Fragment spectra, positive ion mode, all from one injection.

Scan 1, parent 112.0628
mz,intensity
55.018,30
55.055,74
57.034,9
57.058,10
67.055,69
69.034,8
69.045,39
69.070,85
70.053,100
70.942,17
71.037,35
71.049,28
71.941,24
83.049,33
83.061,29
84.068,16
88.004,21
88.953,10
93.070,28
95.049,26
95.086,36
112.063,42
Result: Losses from the precursor: CO to 84.068, C2H2O to 70.053. By mass alone: 83.061 C4H7N2+, 71.049 C4H7O+, 69.045 C3H5N2+, 69.034 C4H5O+, 67.055 C5H7+, 57.034 C3H5O+, 55.055 C4H7+, 55.018 C3H3O+. No formula scored well. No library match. RT 8.7 min.

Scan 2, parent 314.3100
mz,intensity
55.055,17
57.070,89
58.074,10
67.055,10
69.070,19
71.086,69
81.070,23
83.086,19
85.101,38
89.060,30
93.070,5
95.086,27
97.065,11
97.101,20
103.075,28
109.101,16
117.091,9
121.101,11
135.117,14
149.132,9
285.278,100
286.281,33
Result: By mass alone: 109.101 C8H13+, 97.101 C7H13+, 95.086 C7H11+, 93.070 C7H9+, 89.060 C4H9O2+, 85.101 C6H13+, 83.086 C6H11+, 81.070 C6H9+, 71.086 C5H11+, 69.070 C5H9+, 67.055 C5H7+, 57.070 C4H9+, 55.055 C4H7+. No formula scored well. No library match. RT 8.8 min.

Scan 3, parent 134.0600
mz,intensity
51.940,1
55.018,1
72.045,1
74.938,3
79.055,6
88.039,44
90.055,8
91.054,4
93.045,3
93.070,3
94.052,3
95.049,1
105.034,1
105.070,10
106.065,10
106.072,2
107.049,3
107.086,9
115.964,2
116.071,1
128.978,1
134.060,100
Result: C8H8NO+; most likely C8H7NO as [M+H]+. No structure assigned. RT 8.5 min.

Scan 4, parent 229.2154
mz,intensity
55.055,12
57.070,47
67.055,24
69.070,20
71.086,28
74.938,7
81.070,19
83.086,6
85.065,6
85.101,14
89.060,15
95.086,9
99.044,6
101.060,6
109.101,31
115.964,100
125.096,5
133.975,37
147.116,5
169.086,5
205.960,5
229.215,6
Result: The ion is C14H29O2+. (p = 0.97). RT 8.7 min.
Peak assignments: 55.055 = C4H7+ loss of C10H22O2; 57.070 = C4H9+ loss of C10H20O2; 67.055 = C5H7+ loss of C9H22O2; 69.070 = C5H9+ loss of C9H20O2; 71.086 = C5H11+ loss of C9H18O2; 81.070 = C6H9+ loss of C8H20O2; 83.086 = C6H11+ loss of C8H18O2; 85.065 = C5H9O+ loss of C9H20O; 85.101 = C6H13+ loss of C8H16O2; 95.086 = C7H11+ loss of C7H18O2; 101.060 = C5H9O2+ loss of C9H20; 109.101 = C8H13+ loss of C6H16O2; 229.215 = precursor

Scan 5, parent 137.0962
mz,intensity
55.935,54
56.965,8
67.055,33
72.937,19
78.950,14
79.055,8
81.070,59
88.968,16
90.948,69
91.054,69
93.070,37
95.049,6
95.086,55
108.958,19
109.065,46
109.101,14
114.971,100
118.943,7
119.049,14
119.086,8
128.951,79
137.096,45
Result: The ion is C9H13O+. RT 8.5 min.

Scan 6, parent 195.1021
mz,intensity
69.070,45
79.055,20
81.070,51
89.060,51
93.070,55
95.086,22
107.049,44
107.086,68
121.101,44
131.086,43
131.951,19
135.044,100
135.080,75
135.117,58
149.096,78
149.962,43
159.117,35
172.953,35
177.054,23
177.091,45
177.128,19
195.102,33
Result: C11H15O3+; most likely C11H14O3 as [M+H]+. No structure assigned. (p = 0.82). RT 8.9 min.
Peak assignments: 69.070 = C5H9+ loss of C6H6O3; 79.055 = C6H7+ loss of C5H8O3; 81.070 = C6H9+ loss of C5H6O3; 93.070 = C7H9+ loss of C4H6O3; 95.086 = C7H11+ loss of C4H4O3; 107.049 = C7H7O+ loss of C4H8O2; 107.086 = C8H11+ loss of C3H4O3; 131.086 = C10H11+ loss of CH2O2 + H2O; 135.044 = C8H7O2+ loss of C3H8O; 177.091 = C11H13O2+ loss of H2O; 195.102 = precursor

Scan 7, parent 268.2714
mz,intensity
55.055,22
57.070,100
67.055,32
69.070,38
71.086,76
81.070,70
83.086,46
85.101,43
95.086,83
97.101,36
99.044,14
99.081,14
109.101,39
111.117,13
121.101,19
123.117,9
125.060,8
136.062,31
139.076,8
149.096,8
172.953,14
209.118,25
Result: Ion formula probably C18H35O+. The selected precursor is its M+1 isotope peak. (p = 0.61). RT 8.7 min.

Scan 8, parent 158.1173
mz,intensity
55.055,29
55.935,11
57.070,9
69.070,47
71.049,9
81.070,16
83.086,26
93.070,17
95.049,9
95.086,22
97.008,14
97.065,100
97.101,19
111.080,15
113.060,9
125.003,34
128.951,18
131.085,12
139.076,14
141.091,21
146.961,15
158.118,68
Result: Ion formula probably C8H16NO2+. This scan alone may not settle the call. (p = 0.89). RT 8.6 min.
Peak assignments: 55.055 = C4H7+ loss of C4H9NO2; 57.070 = C4H9+ loss of C4H7NO2; 69.070 = C5H9+ loss of C3H7NO2; 71.049 = C4H7O+ loss of C4H9NO; 81.070 = C6H9+ loss of C2H7NO2; 83.086 = C6H11+ loss of C2H5NO2; 93.070 = C7H9+ loss of CH7NO2; 95.049 = C6H7O+ loss of C2H9NO; 95.086 = C7H11+ loss of CH5NO2; 97.065 = C6H9O+ loss of C2H7NO; 97.101 = C7H13+ loss of CH3NO2; 111.080 = C7H11O+ loss of CH5NO; 113.060 = C6H9O2+ loss of C2H7N; 141.091 = C8H13O2+ loss of NH3; 158.118 = precursor

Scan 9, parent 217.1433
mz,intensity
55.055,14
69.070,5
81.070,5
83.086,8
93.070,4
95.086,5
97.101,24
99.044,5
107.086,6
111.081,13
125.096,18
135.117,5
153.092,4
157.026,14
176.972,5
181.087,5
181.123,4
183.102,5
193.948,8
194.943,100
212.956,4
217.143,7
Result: C11H21O4+; most likely C11H20O4 as [M+H]+. No structure assigned. RT 8.5 min.

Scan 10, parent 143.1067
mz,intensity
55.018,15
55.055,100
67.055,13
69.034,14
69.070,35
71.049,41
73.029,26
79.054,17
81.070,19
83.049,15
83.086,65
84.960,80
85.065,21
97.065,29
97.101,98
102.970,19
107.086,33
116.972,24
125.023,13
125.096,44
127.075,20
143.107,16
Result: C8H15O2+; most likely C8H14O2 as [M+H]+. No structure assigned. (p = 0.80). RT 8.5 min.
Peak assignments: 55.018 = C3H3O+ loss of C5H12O; 55.055 = C4H7+ loss of C4H8O2; 67.055 = C5H7+ loss of C3H8O2; 69.034 = C4H5O+ loss of C4H10O; 69.070 = C5H9+ loss of C3H6O2; 71.049 = C4H7O+ loss of C4H8O; 73.029 = C3H5O2+ loss of C5H10; 79.054 = C6H7+ loss of C2H8O2; 81.070 = C6H9+ loss of C2H6O2; 83.049 = C5H7O+ loss of C3H8O; 83.086 = C6H11+ loss of C2H4O2; 85.065 = C5H9O+ loss of C3H6O; 97.065 = C6H9O+ loss of C2H6O; 97.101 = C7H13+ loss of CH2O2; 107.086 = C8H11+ loss of 2 H2O; 127.075 = C7H11O2+ loss of CH4; 143.107 = precursor

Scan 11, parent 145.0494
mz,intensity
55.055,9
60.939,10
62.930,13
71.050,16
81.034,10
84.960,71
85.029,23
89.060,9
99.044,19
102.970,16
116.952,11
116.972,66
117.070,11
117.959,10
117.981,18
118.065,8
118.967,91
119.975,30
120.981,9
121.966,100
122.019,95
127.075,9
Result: The ion is C6H9O4+. Much of the strong signal is not assigned to this ion. RT 8.9 min.

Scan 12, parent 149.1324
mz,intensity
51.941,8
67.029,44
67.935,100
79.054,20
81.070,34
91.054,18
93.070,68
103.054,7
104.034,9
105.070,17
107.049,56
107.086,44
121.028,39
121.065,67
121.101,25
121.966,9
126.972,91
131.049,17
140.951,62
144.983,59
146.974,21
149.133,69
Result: The ion is C11H17+. RT 8.9 min.

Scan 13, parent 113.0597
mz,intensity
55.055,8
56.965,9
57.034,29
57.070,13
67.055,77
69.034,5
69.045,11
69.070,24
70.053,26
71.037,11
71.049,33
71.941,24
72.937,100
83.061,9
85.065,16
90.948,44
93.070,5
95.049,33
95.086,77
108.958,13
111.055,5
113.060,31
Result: C6H9O2+; most likely C6H8O2 as [M+H]+. No structure assigned. RT 8.6 min.

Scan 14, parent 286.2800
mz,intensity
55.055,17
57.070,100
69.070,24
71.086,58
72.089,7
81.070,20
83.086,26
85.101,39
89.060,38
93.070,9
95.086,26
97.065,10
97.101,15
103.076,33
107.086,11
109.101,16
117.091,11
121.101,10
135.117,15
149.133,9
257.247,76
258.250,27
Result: By mass alone: 85.101 C6H13+, 83.086 C6H11+, 81.070 C6H9+, 71.086 C5H11+, 69.070 C5H9+, 57.070 C4H9+, 55.055 C4H7+. No formula scored well. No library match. RT 8.6 min.

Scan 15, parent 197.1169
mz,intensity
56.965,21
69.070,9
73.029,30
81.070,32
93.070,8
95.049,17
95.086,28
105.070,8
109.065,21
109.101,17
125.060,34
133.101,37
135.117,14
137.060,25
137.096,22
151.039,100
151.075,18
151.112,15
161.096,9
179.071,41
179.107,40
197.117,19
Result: The ion is C11H17O3+. (p = 1.00). RT 8.7 min.
Peak assignments: 69.070 = C5H9+ loss of C6H8O3; 73.029 = C3H5O2+ loss of C8H12O; 81.070 = C6H9+ loss of C5H8O3; 93.070 = C7H9+ loss of C4H8O3; 95.049 = C6H7O+ loss of C5H10O2; 95.086 = C7H11+ loss of C4H6O3; 105.070 = C8H9+ loss of C3H8O3; 109.065 = C7H9O+ loss of C4H8O2; 109.101 = C8H13+ loss of C3H4O3; 125.060 = C7H9O2+ loss of C4H8O; 137.060 = C8H9O2+ loss of C3H8O; 137.096 = C9H13O+ loss of C2H4O2; 151.075 = C9H11O2+ loss of C2H6O; 151.112 = C10H15O+ loss of CH2O2; 161.096 = C11H13O+ loss of 2 H2O; 179.107 = C11H15O2+ loss of H2O; 197.117 = precursor
Ranked candidates for C11H16O3 [M+H]+: 0.11 Loliolide, CC1(C)CC(O)CC2(C)OC(=O)C=C12; 0.89 something else

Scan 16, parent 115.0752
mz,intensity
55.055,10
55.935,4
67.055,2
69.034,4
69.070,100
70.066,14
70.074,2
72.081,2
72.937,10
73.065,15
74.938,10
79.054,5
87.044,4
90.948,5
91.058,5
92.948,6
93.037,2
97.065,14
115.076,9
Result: Losses from the precursor: H2O to 97.065, C2H2O to 73.065, CH2O2 to 69.070, C2H4O2 to 55.055. By mass alone: 73.065 C4H9O+, 70.066 C4H8N+, 69.070 C5H9+, 55.055 C4H7+. No formula scored well. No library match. RT 8.6 min.

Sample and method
Source: Homo sapiens
Acquired on: Q Exactive
Clinical group: healthy
Material: feces
Method: C18 positive ESI, Q Exactive
Extract: ethanol-water (9:1)
Title: Amerindians UrbanizationGradient
Keywords: feces, urine, skin, urban
Accession: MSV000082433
